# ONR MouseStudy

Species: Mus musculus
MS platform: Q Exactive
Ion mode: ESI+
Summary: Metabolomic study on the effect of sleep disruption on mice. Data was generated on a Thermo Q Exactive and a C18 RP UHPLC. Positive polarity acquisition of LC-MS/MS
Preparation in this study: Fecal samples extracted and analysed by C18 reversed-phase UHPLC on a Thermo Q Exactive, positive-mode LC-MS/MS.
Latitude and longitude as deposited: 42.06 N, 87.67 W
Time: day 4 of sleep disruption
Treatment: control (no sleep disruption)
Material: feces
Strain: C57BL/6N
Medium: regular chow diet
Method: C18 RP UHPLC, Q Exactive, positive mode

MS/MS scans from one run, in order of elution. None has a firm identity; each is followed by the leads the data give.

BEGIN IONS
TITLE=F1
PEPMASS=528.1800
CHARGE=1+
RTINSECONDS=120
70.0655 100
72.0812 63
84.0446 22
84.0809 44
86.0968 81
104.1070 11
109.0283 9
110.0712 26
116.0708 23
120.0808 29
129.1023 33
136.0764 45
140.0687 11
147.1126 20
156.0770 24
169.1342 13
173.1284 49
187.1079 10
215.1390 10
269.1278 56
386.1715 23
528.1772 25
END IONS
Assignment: By mass alone: 120.0808 C8H10N+, 116.0708 C5H10NO2+, 104.1070 C5H14NO+, 86.0968 C5H12N+, 84.0809 C5H10N+, 84.0446 C4H6NO+, 72.0812 C4H10N+, 70.0655 C4H8N+. Commonly read as 120.0808 (phenylalanine immonium), 86.0968 (leucine or isoleucine immonium), 84.0809 (lysine or pipecolate immonium), though other structures fit.

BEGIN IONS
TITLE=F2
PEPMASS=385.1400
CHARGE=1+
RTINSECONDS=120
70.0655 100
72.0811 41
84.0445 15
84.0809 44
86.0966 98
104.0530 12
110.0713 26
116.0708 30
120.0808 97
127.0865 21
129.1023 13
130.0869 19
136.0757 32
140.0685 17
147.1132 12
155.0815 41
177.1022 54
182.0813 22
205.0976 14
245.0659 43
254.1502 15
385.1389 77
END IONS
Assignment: By mass alone: 120.0808 C8H10N+, 116.0708 C5H10NO2+, 86.0966 C5H12N+, 84.0809 C5H10N+, 84.0445 C4H6NO+, 72.0811 C4H10N+, 70.0655 C4H8N+. Commonly read as 120.0808 (phenylalanine immonium), 86.0966 (leucine or isoleucine immonium), 84.0809 (lysine or pipecolate immonium), though other structures fit.

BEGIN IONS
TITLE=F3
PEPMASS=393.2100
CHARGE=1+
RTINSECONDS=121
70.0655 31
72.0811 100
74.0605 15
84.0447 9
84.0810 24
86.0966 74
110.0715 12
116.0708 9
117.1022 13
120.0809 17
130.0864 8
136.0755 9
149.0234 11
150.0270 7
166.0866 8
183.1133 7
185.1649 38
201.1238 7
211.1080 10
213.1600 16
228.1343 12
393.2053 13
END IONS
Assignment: By mass alone: 120.0809 C8H10N+, 117.1022 C5H13N2O+, 116.0708 C5H10NO2+, 86.0966 C5H12N+, 84.0810 C5H10N+, 84.0447 C4H6NO+, 74.0605 C3H8NO+, 72.0811 C4H10N+, 70.0655 C4H8N+. Commonly read as 120.0809 (phenylalanine immonium), 86.0966 (leucine or isoleucine immonium), 84.0810 (lysine or pipecolate immonium), though other structures fit.

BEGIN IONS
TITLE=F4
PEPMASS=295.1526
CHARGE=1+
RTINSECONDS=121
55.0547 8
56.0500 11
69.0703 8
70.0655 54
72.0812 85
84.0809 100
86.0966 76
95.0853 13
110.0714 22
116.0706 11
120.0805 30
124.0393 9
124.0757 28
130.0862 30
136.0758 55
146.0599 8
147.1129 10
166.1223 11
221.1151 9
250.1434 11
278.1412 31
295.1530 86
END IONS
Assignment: By mass alone: 120.0805 C8H10N+, 116.0706 C5H10NO2+, 95.0853 C7H11+, 86.0966 C5H12N+, 84.0809 C5H10N+, 72.0812 C4H10N+, 70.0655 C4H8N+, 69.0703 C5H9+, 56.0500 C3H6N+, 55.0547 C4H7+. Commonly read as 120.0805 (phenylalanine immonium), 86.0966 (leucine or isoleucine immonium), 84.0809 (lysine or pipecolate immonium), though other structures fit.

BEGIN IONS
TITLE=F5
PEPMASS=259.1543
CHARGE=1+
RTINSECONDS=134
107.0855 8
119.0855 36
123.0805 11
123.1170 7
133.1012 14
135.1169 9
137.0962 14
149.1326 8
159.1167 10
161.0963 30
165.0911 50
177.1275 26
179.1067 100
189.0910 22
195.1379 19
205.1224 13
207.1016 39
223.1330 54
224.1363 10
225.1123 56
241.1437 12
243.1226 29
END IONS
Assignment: Likely formula C13H22O5 ([M+H]+, ion C13H23O5+). (p = 0.83).
Assigned peaks: 107.0855: C8H11+ | 119.0855: C9H11+ | 123.0805: C8H11O+ | 123.1170: C9H15+ | 133.1012: C10H13+ | 135.1169: C10H15+ | 137.0962: C9H13O+ | 149.1326: C11H17+ | 159.1167: C12H15+ | 161.0963: C11H13O+ | 165.0911: C10H13O2+ | 177.1275: C12H17O+ | 179.1067: C11H15O2+ | 189.0910: C12H13O2+ | 195.1379: C12H19O2+ | 205.1224: C13H17O2+ | 207.1016: C12H15O3+ | 223.1330: C13H19O3+ | 225.1123: C12H17O4+ | 241.1437: C13H21O4+ | 243.1226: C12H19O5+

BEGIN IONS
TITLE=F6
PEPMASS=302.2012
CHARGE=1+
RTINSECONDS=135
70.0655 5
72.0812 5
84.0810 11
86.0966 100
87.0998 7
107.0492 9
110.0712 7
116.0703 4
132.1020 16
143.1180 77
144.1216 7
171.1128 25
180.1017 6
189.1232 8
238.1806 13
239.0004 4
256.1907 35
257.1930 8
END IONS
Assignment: By mass alone: 86.0966 C5H12N+, 84.0810 C5H10N+, 72.0812 C4H10N+. Commonly read as 86.0966 (leucine or isoleucine immonium), though other structures fit.

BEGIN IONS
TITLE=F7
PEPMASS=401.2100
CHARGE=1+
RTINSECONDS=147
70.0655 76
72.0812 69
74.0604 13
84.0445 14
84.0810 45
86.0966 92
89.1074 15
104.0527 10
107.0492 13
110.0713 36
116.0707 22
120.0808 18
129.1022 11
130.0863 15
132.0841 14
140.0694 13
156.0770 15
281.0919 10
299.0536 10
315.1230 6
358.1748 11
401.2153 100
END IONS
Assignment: Tentative formulas, best first: C19H33N2O5S+ (83% of fragment height). If right, neutral C19H32N2O5S, [M+H]+. Under C19H33N2O5S+: fragment formulas: 140.0694 C7H10NO2+, 132.0841 C6H14NS+, 130.0863 C6H12NO2+, 129.1022 C6H13N2O+, 120.0808 C8H10N+, 116.0707 C5H10NO2+, 107.0492 C7H7O+, 104.0527 C4H10NS+, 89.1074 C4H13N2+, 86.0966 C5H12N+, 84.0810 C5H10N+, 84.0445 C4H6NO+, 74.0604 C3H8NO+, 72.0812 C4H10N+, 70.0655 C4H8N+.

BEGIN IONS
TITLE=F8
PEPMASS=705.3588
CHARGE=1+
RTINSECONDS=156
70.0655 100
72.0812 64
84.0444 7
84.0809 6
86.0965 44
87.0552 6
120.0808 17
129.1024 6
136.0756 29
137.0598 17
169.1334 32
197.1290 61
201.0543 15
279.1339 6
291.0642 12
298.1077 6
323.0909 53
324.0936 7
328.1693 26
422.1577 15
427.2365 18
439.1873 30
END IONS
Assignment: By mass alone: 120.0808 C8H10N+, 87.0552 C3H7N2O+, 86.0965 C5H12N+, 84.0809 C5H10N+, 84.0444 C4H6NO+, 72.0812 C4H10N+, 70.0655 C4H8N+. Commonly read as 120.0808 (phenylalanine immonium), 86.0965 (leucine or isoleucine immonium), 70.0655 (proline immonium), though other structures fit.

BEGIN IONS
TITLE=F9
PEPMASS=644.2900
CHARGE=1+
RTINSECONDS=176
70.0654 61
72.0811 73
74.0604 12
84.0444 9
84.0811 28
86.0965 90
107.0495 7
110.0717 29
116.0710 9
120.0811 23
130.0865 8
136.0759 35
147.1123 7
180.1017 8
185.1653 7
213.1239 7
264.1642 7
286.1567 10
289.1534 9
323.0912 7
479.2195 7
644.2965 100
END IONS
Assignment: By mass alone: 147.1123 C6H15N2O2+, 120.0811 C8H10N+, 116.0710 C5H10NO2+, 86.0965 C5H12N+, 84.0811 C5H10N+, 84.0444 C4H6NO+, 74.0604 C3H8NO+, 72.0811 C4H10N+, 70.0654 C4H8N+. Commonly read as 120.0811 (phenylalanine immonium), 86.0965 (leucine or isoleucine immonium), 84.0811 (lysine or pipecolate immonium), though other structures fit.

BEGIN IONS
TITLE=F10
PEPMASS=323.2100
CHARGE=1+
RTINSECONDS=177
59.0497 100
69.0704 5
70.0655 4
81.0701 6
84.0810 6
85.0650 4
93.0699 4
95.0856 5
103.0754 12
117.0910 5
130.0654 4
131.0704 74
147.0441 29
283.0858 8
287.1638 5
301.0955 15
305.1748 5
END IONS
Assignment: By mass alone: 95.0856 C7H11+, 84.0810 C5H10N+, 81.0701 C6H9+, 59.0497 C3H7O+.

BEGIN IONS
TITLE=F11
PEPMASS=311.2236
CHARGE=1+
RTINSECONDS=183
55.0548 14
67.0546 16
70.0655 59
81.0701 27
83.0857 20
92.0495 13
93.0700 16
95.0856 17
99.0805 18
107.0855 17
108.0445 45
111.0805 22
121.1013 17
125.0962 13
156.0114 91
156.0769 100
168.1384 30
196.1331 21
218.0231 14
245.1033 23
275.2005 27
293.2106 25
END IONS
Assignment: By mass alone: 107.0855 C8H11+, 95.0856 C7H11+, 93.0700 C7H9+, 92.0495 C6H6N+, 83.0857 C6H11+, 81.0701 C6H9+, 70.0655 C4H8N+, 67.0546 C5H7+, 55.0548 C4H7+. Commonly read as 70.0655 (proline immonium), though other structures fit.

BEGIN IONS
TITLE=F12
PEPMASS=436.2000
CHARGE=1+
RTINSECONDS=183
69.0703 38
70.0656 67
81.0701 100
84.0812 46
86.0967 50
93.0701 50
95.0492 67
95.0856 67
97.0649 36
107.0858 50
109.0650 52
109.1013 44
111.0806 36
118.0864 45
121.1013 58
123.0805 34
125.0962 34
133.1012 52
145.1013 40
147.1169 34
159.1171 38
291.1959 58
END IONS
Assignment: By mass alone: 159.1171 C12H15+, 147.1169 C11H15+, 145.1013 C11H13+, 133.1012 C10H13+, 118.0864 C5H12NO2+, 109.1013 C8H13+, 107.0858 C8H11+, 95.0856 C7H11+, 93.0701 C7H9+, 86.0967 C5H12N+, 84.0812 C5H10N+, 81.0701 C6H9+, 70.0656 C4H8N+, 69.0703 C5H9+. Commonly read as 86.0967 (leucine or isoleucine immonium), 84.0812 (lysine or pipecolate immonium), 70.0656 (proline immonium), though other structures fit. Tentative formulas, best first: C19H34NO8S+ (100% of fragment height).

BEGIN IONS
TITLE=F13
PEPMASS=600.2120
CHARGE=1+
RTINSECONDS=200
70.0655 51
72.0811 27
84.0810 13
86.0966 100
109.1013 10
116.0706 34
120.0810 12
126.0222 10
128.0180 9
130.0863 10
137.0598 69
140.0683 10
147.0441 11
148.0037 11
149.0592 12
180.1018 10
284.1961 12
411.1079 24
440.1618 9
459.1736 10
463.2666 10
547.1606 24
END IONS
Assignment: By mass alone: 120.0810 C8H10N+, 116.0706 C5H10NO2+, 109.1013 C8H13+, 86.0966 C5H12N+, 84.0810 C5H10N+, 72.0811 C4H10N+, 70.0655 C4H8N+. Commonly read as 86.0966 (leucine or isoleucine immonium), 70.0655 (proline immonium), though other structures fit.

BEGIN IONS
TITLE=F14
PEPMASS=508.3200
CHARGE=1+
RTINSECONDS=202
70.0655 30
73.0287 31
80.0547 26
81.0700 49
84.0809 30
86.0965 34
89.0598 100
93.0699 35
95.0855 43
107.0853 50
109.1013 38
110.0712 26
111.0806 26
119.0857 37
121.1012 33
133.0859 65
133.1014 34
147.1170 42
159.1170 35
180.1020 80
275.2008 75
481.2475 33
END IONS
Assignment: By mass alone: 159.1170 C12H15+, 147.1170 C11H15+, 133.1014 C10H13+, 119.0857 C9H11+, 109.1013 C8H13+, 107.0853 C8H11+, 95.0855 C7H11+, 93.0699 C7H9+, 89.0598 C4H9O2+, 86.0965 C5H12N+, 84.0809 C5H10N+, 81.0700 C6H9+, 73.0287 C3H5O2+, 70.0655 C4H8N+. Commonly read as 89.0598 (polyethylene glycol unit), 86.0965 (leucine or isoleucine immonium), 84.0809 (lysine or pipecolate immonium), though other structures fit.

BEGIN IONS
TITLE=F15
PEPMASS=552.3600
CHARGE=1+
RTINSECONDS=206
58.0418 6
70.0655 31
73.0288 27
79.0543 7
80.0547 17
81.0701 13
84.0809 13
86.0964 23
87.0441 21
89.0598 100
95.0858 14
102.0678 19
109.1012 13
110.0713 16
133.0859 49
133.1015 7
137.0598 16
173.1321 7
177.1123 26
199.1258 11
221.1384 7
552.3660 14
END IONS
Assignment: By mass alone: 133.1015 C10H13+, 109.1012 C8H13+, 95.0858 C7H11+, 89.0598 C4H9O2+, 87.0441 C4H7O2+, 86.0964 C5H12N+, 84.0809 C5H10N+, 81.0701 C6H9+, 79.0543 C6H7+, 73.0288 C3H5O2+, 70.0655 C4H8N+. Commonly read as 89.0598 (polyethylene glycol unit), 70.0655 (proline immonium), though other structures fit.

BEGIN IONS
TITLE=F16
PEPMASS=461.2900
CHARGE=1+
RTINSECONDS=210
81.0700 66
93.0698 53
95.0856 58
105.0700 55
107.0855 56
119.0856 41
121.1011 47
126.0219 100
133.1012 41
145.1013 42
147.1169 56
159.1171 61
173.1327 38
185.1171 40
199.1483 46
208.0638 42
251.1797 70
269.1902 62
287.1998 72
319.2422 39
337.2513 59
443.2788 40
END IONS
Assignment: Neutral losses: H2O to 443.2788. By mass alone: 173.1327 C13H17+, 159.1171 C12H15+, 147.1169 C11H15+, 145.1013 C11H13+, 133.1012 C10H13+, 119.0856 C9H11+, 107.0855 C8H11+, 105.0700 C8H9+, 95.0856 C7H11+, 93.0698 C7H9+, 81.0700 C6H9+. Tentative formulas, best first: C28H37N4O2+ (100% of fragment height).

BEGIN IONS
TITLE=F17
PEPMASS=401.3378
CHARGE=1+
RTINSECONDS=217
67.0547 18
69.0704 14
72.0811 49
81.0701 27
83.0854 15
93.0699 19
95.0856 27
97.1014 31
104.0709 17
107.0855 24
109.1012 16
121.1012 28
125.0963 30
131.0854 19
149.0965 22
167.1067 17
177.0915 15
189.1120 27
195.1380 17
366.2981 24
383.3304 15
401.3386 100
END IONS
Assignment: Ion formula probably C22H45N2O4+. (p = 0.53).
Assigned peaks: 67.0547: C5H7+ | 69.0704: C5H9+ | 72.0811: C4H10N+ | 81.0701: C6H9+ | 83.0854: C6H11+ | 93.0699: C7H9+ | 95.0856: C7H11+ | 97.1014: C7H13+ | 104.0709: C4H10NO2+ | 107.0855: C8H11+ | 109.1012: C8H13+ | 125.0963: C8H13O+ | 131.0854: C10H11+ | 149.0965: C10H13O+ | 167.1067: C10H15O2+ | 177.0915: C11H13O2+ | 189.1120: C9H17O4+ | 195.1380: C12H19O2+ | 366.2981: C22H40NO3+ | 401.3386: C22H45N2O4+ precursor

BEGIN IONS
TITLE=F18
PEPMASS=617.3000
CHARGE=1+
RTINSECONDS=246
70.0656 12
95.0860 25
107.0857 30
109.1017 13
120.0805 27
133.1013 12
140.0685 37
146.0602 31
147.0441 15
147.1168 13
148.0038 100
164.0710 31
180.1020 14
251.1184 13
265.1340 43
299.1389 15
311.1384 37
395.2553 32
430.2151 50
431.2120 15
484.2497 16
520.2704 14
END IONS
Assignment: By mass alone: 147.1168 C11H15+, 133.1013 C10H13+, 109.1017 C8H13+, 107.0857 C8H11+, 95.0860 C7H11+, 70.0656 C4H8N+.

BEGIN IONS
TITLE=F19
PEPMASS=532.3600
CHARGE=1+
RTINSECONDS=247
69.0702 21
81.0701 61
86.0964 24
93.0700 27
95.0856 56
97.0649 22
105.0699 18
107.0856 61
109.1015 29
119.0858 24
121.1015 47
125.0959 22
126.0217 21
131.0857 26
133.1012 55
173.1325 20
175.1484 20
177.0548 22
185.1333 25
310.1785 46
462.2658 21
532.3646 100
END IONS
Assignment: By mass alone: 173.1325 C13H17+, 133.1012 C10H13+, 131.0857 C10H11+, 119.0858 C9H11+, 109.1015 C8H13+, 107.0856 C8H11+, 105.0699 C8H9+, 95.0856 C7H11+, 93.0700 C7H9+, 86.0964 C5H12N+, 81.0701 C6H9+, 69.0702 C5H9+. Commonly read as 86.0964 (leucine or isoleucine immonium), though other structures fit. Tentative formulas, best first: C31H50NO6+ (92% of fragment height).

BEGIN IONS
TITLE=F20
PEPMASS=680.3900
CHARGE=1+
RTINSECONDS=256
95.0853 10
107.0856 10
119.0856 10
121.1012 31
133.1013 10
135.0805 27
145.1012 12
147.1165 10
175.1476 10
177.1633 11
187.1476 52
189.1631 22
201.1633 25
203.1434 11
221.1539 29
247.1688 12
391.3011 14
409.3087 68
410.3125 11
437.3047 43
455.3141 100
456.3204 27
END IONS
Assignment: By mass alone: 145.1012 C11H13+, 133.1013 C10H13+, 119.0856 C9H11+, 107.0856 C8H11+, 95.0853 C7H11+. Tentative formulas, best first: C36H59NO9P+ (100% of fragment height).

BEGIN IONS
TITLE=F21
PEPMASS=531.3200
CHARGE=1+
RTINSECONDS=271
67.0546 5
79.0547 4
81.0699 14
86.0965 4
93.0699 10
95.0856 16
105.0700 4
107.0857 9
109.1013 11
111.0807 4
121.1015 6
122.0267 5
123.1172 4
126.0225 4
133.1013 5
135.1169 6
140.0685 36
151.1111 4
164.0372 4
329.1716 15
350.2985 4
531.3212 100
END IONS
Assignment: By mass alone: 135.1169 C10H15+, 133.1013 C10H13+, 123.1172 C9H15+, 109.1013 C8H13+, 107.0857 C8H11+, 105.0700 C8H9+, 95.0856 C7H11+, 93.0699 C7H9+, 86.0965 C5H12N+, 81.0699 C6H9+, 79.0547 C6H7+, 67.0546 C5H7+.

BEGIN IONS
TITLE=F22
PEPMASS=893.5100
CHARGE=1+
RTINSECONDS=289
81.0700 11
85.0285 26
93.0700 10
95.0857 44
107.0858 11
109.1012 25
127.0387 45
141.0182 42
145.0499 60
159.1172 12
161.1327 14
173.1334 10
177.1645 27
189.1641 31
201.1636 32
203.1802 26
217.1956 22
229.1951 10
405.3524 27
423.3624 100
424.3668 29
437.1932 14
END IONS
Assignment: By mass alone: 173.1334 C13H17+, 161.1327 C12H17+, 159.1172 C12H15+, 109.1012 C8H13+, 107.0858 C8H11+, 95.0857 C7H11+, 93.0700 C7H9+, 85.0285 C4H5O2+, 81.0700 C6H9+.
